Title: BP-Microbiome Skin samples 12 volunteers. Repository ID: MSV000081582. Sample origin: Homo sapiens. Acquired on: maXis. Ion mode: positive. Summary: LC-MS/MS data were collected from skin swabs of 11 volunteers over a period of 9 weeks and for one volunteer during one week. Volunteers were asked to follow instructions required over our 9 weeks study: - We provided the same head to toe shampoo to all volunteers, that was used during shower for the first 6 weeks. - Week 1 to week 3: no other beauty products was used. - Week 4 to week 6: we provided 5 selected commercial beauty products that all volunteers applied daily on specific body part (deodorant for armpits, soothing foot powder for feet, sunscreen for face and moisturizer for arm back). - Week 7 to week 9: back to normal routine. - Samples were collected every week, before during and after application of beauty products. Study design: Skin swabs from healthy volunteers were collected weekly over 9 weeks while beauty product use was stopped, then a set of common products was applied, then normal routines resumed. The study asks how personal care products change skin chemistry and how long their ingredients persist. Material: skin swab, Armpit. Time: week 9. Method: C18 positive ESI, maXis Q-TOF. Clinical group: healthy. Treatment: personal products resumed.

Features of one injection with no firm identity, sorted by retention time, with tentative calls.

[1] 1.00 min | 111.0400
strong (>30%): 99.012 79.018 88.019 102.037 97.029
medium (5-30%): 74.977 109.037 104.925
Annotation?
No annotation.

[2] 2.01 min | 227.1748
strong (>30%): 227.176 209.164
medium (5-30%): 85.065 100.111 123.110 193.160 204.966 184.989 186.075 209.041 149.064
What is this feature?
Ion formula probably C12H23N2O2+.

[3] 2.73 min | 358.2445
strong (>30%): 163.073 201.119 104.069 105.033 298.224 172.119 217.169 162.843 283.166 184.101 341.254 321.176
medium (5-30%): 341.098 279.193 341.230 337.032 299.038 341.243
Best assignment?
Precursor loses C2H4O2 to 298.224. Fragments with one fitting formula: 104.069 C4H10NO2+.

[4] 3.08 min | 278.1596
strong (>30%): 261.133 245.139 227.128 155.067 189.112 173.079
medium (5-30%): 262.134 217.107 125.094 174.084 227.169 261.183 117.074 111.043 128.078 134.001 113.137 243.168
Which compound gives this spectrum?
Formula candidates: C12H24NO6+ (score 0.75, explains 47%). Assuming C12H24NO6+: fragments: 261.133 C12H21O6+, 217.107 C10H17O5+, 189.112 C9H17O4+, 173.079 C8H13O4+, 111.043 C6H7O2+. Precursor loses NH3 to 261.133.

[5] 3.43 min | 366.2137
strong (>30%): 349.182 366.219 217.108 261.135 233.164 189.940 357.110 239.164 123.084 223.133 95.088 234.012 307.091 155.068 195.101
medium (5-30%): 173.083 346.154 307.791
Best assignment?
Formula candidates: C16H32NO8+ (score 0.14, explains 48%).

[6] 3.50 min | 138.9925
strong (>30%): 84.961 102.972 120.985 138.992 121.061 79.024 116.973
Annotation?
Reads as calcium adduct ion (CaCH7O5+). Confidence 0.86.

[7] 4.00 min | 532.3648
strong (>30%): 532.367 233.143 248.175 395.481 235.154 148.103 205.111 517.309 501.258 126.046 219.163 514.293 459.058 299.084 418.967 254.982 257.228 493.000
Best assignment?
Unknown.

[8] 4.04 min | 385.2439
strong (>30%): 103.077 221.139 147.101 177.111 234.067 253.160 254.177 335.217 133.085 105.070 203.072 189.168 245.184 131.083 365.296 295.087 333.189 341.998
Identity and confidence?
Ion formula probably C17H37O9+. Some main peaks are unassigned, so the spectrum may be mixed.

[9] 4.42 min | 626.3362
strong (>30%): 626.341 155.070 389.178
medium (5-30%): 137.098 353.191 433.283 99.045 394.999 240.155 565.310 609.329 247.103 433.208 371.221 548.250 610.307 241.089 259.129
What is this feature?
Fragments with one fitting formula: 99.045 C5H7O2+.

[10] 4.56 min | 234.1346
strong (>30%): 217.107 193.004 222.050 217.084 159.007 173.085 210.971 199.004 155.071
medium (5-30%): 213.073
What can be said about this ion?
Ion formula probably C10H20NO5+. A better scan would help confirm this. Some main peaks are unassigned, so the spectrum may be mixed.

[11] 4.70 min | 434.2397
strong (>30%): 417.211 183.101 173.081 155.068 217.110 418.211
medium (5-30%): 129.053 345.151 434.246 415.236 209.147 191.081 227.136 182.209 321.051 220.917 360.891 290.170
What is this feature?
Precursor loses NH3 to 417.211.

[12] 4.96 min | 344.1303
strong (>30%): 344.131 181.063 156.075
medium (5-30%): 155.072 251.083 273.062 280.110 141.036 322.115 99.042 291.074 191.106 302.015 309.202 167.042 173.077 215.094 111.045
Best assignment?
Fragments with one fitting formula: 111.045 C6H7O2+.

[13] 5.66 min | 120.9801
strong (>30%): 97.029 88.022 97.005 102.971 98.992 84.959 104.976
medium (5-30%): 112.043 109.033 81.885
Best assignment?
Precursor loses 2 H2O to 84.959.

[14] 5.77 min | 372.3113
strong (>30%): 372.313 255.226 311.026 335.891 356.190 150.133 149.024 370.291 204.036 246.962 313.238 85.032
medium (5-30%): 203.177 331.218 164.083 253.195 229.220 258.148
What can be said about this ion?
Ion formula probably C21H42NO4+. A better scan would help confirm this. Some main peaks are unassigned, so the spectrum may be mixed.

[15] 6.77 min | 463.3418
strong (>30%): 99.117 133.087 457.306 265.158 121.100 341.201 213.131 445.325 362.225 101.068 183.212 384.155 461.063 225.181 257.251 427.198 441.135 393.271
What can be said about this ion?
Ion formula probably C28H47O5+. Some main peaks are unassigned, so the spectrum may be mixed.

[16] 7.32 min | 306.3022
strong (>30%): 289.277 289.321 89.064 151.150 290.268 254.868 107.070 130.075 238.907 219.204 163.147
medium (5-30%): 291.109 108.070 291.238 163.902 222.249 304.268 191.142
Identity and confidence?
Precursor loses NH3 to 289.277. Fragments with one fitting formula: 107.070 C4H11O3+.

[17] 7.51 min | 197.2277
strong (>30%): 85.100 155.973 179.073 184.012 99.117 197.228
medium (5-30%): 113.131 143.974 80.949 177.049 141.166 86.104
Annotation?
Ion formula probably C14H29+. A better scan would help confirm this. Some main peaks are unassigned, so the spectrum may be mixed.

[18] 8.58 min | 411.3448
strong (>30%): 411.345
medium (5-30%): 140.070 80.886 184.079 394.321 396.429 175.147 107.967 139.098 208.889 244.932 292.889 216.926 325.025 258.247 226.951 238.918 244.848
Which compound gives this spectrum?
Ion formula probably C23H48NaO4+. This ion alone may not settle the call.
